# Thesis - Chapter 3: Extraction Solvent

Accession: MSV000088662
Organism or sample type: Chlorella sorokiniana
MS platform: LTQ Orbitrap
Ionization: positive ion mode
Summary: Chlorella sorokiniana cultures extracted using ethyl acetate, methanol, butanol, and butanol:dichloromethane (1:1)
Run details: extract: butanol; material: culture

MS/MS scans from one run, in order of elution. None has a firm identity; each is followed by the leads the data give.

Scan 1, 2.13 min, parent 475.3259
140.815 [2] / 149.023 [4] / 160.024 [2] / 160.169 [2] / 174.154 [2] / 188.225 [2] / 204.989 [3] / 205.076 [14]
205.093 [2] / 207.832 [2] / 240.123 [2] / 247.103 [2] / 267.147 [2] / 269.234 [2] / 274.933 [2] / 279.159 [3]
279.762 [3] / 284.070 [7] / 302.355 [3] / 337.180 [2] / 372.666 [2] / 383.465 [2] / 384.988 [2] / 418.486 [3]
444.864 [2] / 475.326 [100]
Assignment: Best ion formula, uncertain: C24H44N4NaO4+. This ion alone may not settle the call.

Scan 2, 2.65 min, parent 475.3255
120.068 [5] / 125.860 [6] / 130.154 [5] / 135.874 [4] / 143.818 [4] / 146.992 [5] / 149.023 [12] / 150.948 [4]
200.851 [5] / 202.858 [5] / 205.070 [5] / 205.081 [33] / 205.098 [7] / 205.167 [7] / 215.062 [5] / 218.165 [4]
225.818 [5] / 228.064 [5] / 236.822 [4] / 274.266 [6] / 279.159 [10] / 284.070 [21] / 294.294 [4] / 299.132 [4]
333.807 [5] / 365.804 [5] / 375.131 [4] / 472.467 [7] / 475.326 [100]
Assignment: Best ion formula, uncertain: C24H44N4NaO4+. This ion alone may not settle the call.

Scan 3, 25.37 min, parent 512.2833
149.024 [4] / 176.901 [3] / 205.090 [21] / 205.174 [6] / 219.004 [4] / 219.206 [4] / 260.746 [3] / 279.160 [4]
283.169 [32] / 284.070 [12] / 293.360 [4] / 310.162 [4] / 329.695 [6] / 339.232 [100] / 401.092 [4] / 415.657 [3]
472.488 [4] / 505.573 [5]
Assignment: No confident formula. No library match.

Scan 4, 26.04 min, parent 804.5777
236.149 [7] (C10H22NO5+) / 238.746 [2] / 263.110 [3] / 283.984 [2] / 284.069 [9] / 284.260 [3] / 317.068 [3] / 330.774 [2]
365.735 [2] / 373.300 [3] / 374.824 [3] / 402.142 [3] / 410.359 [3] / 418.512 [4] / 420.742 [2] / 443.811 [3]
456.804 [3] / 458.362 [4] (C29H48NO3+) / 470.208 [2] / 472.462 [4] / 502.353 [100] (C30H48NO5+) / 513.937 [2] / 515.272 [2] / 520.363 [87] (C30H50NO6+)
521.991 [3] / 537.567 [2] / 591.809 [2] / 643.996 [2] / 646.216 [5] / 661.519 [2] / 715.672 [3] / 722.439 [3]
755.074 [3] / 804.577 [25] (C50H78NO7+ (precursor))
Assignment: Ion C50H78NO7+, likely [M+H]+ of C50H77NO7; structure open. (p = 0.91)

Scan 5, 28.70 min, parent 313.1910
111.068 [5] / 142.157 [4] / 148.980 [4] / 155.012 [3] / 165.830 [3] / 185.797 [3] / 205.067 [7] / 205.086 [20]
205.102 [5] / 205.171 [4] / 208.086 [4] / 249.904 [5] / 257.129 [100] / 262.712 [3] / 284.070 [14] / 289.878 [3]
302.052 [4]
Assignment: Neutral losses: C4H8 to 257.129. Tentative formulas, best first: C19H25N2O2+ (score 0.15, explains 26%). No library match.

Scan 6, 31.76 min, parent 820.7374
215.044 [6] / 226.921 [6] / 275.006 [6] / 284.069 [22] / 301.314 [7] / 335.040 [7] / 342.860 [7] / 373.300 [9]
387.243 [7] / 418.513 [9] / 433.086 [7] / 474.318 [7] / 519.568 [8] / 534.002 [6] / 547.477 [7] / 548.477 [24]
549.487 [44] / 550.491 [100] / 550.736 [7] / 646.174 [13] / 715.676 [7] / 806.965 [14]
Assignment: Ion formula C51H98NO6+; adduct and structure open. This scan alone may not settle the call.

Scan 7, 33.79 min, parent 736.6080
196.086 [7] / 205.079 [8] / 205.084 [11] / 205.093 [38] / 205.108 [10] (C9H17O5+) / 259.316 [6] / 273.135 [5] / 274.279 [8]
284.069 [22] / 329.690 [7] / 389.465 [6] / 438.497 [6] / 465.357 [100] (C28H49O5+) / 466.483 [6] / 472.489 [11] (C33H62N+) / 508.588 [6]
521.418 [5] / 547.471 [27] (C35H63O4+) / 557.082 [6] / 559.266 [5] / 617.123 [8] / 646.176 [10] / 712.263 [7]
Assignment: Best ion formula, uncertain: C44H82NO7+. (p = 0.56)

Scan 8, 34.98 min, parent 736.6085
190.114 [5] / 195.915 [5] / 205.079 [5] / 205.091 [15] / 205.101 [32] (C16H13+) / 205.119 [6] / 211.809 [5] / 258.941 [6]
270.726 [5] / 277.103 [6] / 284.070 [18] / 291.836 [6] / 306.677 [5] / 329.189 [5] (C24H25O+) / 332.891 [5] / 353.891 [6]
367.428 [6] / 418.490 [5] / 418.507 [6] / 448.738 [8] / 465.357 [100] (C28H49O5+) / 537.546 [9] / 547.472 [29] (C35H63O4+) / 555.861 [6]
646.190 [9] / 648.405 [5] / 710.868 [5]
Assignment: Best ion formula, uncertain: C44H82NO7+. (p = 0.54)

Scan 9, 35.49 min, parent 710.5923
205.013 [7] / 205.088 [13] (C15H11N+•) / 205.098 [33] / 205.115 [7] / 205.183 [7] / 227.913 [5] / 249.881 [5] / 274.246 [5]
284.069 [19] / 329.698 [7] / 335.021 [7] / 343.095 [5] / 371.970 [5] / 408.798 [5] / 418.484 [7] / 425.381 [6]
439.341 [100] (C26H47O5+) / 440.689 [5] / 465.357 [26] (C28H49O5+) / 521.456 [33] (C33H61O4+) / 537.532 [7] / 645.633 [5] / 646.207 [8] / 657.237 [5]
659.373 [6] / 661.742 [5]
Assignment: Best ion formula, uncertain: C42H80NO7+.

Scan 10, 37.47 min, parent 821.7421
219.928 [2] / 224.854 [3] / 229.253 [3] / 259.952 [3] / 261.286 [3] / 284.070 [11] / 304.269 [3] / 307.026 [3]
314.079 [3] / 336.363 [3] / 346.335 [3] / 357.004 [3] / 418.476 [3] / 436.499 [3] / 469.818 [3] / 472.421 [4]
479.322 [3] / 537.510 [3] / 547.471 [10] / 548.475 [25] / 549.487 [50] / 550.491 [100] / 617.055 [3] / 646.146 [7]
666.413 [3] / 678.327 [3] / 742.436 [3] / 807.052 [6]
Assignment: Ion formula C51H98NO6+; adduct and structure open. The selected precursor is its M+1 isotope peak.
